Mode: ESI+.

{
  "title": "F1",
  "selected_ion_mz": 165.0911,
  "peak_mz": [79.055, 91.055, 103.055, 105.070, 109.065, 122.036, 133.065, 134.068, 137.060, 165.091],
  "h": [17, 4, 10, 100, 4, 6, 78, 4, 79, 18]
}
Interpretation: [M+H]+ of C10H12O2; probably Isoeugenol, CC=Cc1ccc(O)c(OC)c1 or a near isomer. Class: Phenols. CE 27.5.
Possible structures (probability): Isoeugenol, CC=Cc1ccc(O)c(OC)c1 as [M+H]+ (35%); 4-(1-hydroxypropyl)-2-methoxyphenol, CCC(O)c1ccc(O)c(OC)c1 as [M+H-H2O]+ (9%); 4-[(2S)-2-hydroxypropyl]-2-methoxyphenol, COc1cc(CC(C)O)ccc1O as [M+H-H2O]+ (5%); 2-methoxy-5-[(E)-prop-1-enyl]phenol, CC=Cc1ccc(OC)c(O)c1 as [M+H]+ (3%); something else (48%)

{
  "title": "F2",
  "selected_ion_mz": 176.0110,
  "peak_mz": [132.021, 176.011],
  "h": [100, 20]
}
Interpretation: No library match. Ranked ion formulas (unconfirmed): C6H7ClNO3+ (score 0.46, explains 54%). Mass differences fit CO2 to 132.021. CE 27.5.

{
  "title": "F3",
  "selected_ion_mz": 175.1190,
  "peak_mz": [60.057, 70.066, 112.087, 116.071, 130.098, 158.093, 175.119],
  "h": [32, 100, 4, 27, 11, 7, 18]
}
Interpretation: [M+H]+ of C6H14N4O2; best candidate, uncertain: Arginine, NC(N)=NCCCC(N)C(=O)O. CE 27.5.
Possible structures for C6H14N4O2 [M+H]+ (probability): Arginine, NC(N)=NCCCC(N)C(=O)O (69%); something else (31%)

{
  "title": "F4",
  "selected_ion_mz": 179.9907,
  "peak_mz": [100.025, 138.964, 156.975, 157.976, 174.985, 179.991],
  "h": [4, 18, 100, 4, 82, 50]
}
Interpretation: Reads as inorganic or metal-containing ion. CE 27.5.

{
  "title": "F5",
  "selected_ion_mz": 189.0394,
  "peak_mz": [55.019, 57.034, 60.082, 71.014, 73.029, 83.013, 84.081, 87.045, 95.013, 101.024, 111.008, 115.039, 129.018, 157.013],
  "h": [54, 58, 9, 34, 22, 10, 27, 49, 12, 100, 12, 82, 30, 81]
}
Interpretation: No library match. No confident formula. Mass differences fit CH4O to 157.013, C2H4O2 to 129.018, C2H2O3 to 115.039. Fragments with one fitting formula: 157.013 C6H5O5+, 129.018 C5H5O4+, 115.039 C5H7O3+, 111.008 C5H3O3+, 101.024 C4H5O3+, 95.013 C5H3O2+, 87.045 C4H7O2+. CE 27.5.

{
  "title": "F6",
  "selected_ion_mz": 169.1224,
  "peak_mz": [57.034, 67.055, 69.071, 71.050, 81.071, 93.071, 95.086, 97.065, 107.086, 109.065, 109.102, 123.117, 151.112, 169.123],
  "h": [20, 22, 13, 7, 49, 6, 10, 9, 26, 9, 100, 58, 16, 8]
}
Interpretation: C10H17O2+; most likely C10H16O2 as [M+H]+. No structure assigned. CE 27.5.
Possible structures for C10H16O2 [M+H]+ (probability): diosphenol, CC1=C(O)C(=O)C(C(C)C)CC1 (10%); Geranic acid, CC(C)=CCCC(C)=CC(=O)O (5%); Massoia lactone, CCCCCC1CC=CC(=O)O1 (4%); something else (81%)

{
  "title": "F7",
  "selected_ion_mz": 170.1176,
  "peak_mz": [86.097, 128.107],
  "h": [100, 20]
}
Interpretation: C9H16NO2+; most likely C9H15NO2 as [M+H]+. No structure assigned. CE 27.5.

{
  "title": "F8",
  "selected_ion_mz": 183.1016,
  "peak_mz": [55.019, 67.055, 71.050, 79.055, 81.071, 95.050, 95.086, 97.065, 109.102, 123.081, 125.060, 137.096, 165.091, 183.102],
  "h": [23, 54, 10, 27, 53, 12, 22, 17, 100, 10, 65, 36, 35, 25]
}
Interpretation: C10H15O3+; most likely C10H14O3 as [M+H]+. No structure assigned. CE 27.5.

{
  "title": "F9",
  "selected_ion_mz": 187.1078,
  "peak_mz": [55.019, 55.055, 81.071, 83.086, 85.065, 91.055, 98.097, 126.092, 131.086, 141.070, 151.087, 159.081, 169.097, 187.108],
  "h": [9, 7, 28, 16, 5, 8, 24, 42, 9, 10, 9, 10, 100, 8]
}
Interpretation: C8H15N2O3+; most likely C8H14N2O3 as [M+H]+. No structure assigned. CE 27.5.
Possible structures for C8H14N2O3 [M+H]+ (probability): 4-(5-methyl-2-oxoimidazolidin-4-yl)butanoic acid, CC1NC(=O)NC1CCCC(=O)O (28%); something else (72%)

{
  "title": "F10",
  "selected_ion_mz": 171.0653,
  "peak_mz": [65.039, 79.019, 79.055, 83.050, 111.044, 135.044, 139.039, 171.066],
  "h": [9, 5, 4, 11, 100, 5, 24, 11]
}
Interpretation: C8H11O4+; most likely C8H10O4 as [M+H]+. No structure assigned. CE 27.5.

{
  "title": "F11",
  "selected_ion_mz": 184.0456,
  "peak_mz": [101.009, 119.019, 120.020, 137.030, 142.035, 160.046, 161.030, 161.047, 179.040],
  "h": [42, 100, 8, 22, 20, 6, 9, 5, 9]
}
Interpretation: Likely magnesium adduct ion: MgC6H10NO4+. CE 27.5.

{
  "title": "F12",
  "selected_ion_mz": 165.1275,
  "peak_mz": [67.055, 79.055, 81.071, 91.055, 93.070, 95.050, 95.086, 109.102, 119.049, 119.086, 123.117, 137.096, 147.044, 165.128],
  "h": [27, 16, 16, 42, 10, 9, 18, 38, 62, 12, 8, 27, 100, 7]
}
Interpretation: Composition C11H17O+; not identified further. CE 27.5.

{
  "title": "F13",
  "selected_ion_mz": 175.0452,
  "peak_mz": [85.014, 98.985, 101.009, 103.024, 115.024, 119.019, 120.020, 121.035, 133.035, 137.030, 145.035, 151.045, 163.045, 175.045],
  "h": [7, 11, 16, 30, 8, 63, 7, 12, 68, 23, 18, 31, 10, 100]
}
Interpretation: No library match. No confident formula. Mass differences fit CH2O to 145.035, C2H2O to 133.035, C2H4O2 to 115.024. CE 27.5.

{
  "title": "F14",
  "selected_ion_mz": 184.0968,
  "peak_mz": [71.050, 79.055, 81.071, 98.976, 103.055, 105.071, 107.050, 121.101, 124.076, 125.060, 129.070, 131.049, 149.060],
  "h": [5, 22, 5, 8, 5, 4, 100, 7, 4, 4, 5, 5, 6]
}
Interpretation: [M+NH4]+ of C9H10O3; best candidate, uncertain: O=C(O)CC(O)c1ccccc1. CE 27.5.
Possible structures for C9H10O3 [M+NH4]+ (probability): O=C(O)CC(O)c1ccccc1 (66%); something else (34%)

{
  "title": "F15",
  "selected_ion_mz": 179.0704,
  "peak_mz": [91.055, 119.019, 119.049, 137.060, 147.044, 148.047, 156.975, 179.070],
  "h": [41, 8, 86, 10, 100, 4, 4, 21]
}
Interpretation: [M+H]+ of C10H10O3; best candidate, uncertain: Methyl 4-hydroxycinnamate, COC(=O)C=Cc1ccc(O)cc1. CE 27.5.
Possible structures for C10H10O3 [M+H]+ (probability): Methyl 4-hydroxycinnamate, COC(=O)C=Cc1ccc(O)cc1 (67%); something else (33%)

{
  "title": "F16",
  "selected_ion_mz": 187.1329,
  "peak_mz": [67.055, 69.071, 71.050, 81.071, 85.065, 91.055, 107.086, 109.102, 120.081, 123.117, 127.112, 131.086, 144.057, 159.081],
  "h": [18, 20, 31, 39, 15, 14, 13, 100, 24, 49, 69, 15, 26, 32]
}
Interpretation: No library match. Ranked ion formulas (unconfirmed): C10H19O3+ (score 0.25, explains 55%). Mass differences fit C2H4O2 to 127.112, CH2O2 + H2O to 123.117. Fragments with one fitting formula: 127.112 C8H15O+, 123.117 C9H15+, 109.102 C8H13+, 85.065 C5H9O+. CE 27.5.

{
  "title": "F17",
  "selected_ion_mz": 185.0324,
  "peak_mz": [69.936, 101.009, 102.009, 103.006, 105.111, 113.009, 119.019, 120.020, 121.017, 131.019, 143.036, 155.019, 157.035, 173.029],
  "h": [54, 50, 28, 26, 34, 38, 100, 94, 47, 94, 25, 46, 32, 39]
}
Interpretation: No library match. No confident formula. Mass differences fit CH2O2 + H2O to 121.017. CE 27.5.

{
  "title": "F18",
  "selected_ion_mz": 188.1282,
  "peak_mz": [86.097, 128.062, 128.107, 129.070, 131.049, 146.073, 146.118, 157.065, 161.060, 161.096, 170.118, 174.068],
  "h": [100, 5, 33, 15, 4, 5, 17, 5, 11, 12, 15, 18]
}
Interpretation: Tentative composition C9H18NO3+. The call may need more than this one scan. CE 27.5.

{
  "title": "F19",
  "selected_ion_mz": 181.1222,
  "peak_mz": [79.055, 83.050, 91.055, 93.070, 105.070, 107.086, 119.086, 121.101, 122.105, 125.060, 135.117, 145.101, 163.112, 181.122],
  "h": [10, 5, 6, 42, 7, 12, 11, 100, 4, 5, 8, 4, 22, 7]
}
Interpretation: C11H17O2+; most likely C11H16O2 as [M+H]+. No structure assigned. CE 27.5.

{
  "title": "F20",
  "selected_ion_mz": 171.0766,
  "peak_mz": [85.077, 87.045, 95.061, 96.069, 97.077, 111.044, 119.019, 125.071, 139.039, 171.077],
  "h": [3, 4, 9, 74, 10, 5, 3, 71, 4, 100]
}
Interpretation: [M+H]+ of C7H10N2O3; best candidate, uncertain: 1-methyl-5-imidazolelactic acid, Cn1cncc1CC(O)C(=O)O. Class: Azoles. CE 27.5.
Possible structures for C7H10N2O3 [M+H]+ (probability): 1-methyl-5-imidazolelactic acid, Cn1cncc1CC(O)C(=O)O (55%); 2-hydroxy-3-(1-methylimidazol-4-yl)propanoic acid, Cn1cnc(CC(O)C(=O)O)c1 (7%); something else (38%)

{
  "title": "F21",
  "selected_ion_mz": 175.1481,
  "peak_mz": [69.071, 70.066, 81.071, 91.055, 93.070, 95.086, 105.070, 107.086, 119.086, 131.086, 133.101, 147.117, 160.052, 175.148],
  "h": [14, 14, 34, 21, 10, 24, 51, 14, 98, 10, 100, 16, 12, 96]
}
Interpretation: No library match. No confident formula. Mass differences fit C2H4 to 147.117, C3H6 to 133.101, C4H8 to 119.086, C5H8 to 107.086. Fragments with one fitting formula: 147.117 C11H15+, 133.101 C10H13+, 119.086 C9H11+, 107.086 C8H11+, 105.070 C8H9+, 95.086 C7H11+, 93.070 C7H9+, 91.055 C7H7+. Commonly read as 91.055 (benzyl or tropylium), though other structures fit. CE 27.5.

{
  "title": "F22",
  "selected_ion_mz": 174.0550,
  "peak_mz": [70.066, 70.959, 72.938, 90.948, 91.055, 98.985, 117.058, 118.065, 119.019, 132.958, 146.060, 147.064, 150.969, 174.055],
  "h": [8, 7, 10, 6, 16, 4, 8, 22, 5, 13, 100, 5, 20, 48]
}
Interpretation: C10H8NO2+; most likely C10H7NO2 as [M+H]+. No structure assigned. CE 27.5.

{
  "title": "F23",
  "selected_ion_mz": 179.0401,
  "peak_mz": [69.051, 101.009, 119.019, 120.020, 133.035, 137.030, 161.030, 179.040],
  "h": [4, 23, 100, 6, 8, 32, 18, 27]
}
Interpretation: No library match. No confident formula. Mass differences fit H2O to 161.030, C2H2O to 137.030, C2H4O2 to 119.019. CE 27.5.

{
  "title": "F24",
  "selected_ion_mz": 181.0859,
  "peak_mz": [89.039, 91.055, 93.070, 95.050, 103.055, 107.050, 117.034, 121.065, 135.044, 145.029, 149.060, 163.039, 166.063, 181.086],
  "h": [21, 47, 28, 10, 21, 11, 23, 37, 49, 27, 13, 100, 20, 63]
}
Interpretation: Composition C10H13O3+; not identified further. CE 27.5.
Possible structures for C10H14O4 [M+H-H2O]+ (probability): 1-(4-hydroxy-3,5-dimethoxyphenyl)ethanol, COc1cc(C(C)O)cc(OC)c1O (8%); 4-(2-hydroxyethyl)-2,6-dimethoxyphenol, COc1cc(CCO)cc(OC)c1O (3%); something else (89%)

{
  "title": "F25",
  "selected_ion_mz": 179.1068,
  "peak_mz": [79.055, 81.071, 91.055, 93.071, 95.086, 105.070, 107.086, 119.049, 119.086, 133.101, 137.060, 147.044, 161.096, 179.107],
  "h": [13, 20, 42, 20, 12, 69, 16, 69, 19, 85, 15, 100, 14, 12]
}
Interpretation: Composition C11H15O2+; not identified further. CE 27.5.

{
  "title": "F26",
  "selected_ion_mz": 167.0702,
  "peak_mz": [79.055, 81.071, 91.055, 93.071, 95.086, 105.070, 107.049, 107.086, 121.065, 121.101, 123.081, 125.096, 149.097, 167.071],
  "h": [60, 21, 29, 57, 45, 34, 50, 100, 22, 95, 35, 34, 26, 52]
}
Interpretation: C9H11O3+; most likely C9H10O3 as [M+H]+. No structure assigned. CE 27.5.

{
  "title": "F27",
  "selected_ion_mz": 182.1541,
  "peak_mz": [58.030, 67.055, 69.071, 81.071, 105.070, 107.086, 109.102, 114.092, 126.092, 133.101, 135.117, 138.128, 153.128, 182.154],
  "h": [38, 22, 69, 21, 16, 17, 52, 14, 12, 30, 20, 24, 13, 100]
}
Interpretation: C11H20NO+; most likely C11H19NO as [M+H]+. No structure assigned. CE 27.5.

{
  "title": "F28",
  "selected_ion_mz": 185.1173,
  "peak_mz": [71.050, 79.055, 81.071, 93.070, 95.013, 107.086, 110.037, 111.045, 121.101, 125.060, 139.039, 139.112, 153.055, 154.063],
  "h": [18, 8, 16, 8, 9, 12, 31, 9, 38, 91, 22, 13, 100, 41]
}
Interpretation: Composition C10H17O3+; not identified further. CE 27.5.

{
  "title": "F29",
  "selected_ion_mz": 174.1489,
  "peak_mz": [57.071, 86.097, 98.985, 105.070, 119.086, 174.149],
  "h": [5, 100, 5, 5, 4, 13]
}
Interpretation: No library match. Ranked ion formulas (unconfirmed): C9H20NO2+ (score 0.67, explains 39%). Top candidate: [M+H]+ of C9H19NO2. Fragments with one fitting formula: 86.097 C5H12N+. Commonly read as 86.097 (leucine or isoleucine immonium), though other structures fit. CE 27.5.

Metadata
Species named by the depositors: Schisandra chinensis
Instrument: Q Exactive
Title: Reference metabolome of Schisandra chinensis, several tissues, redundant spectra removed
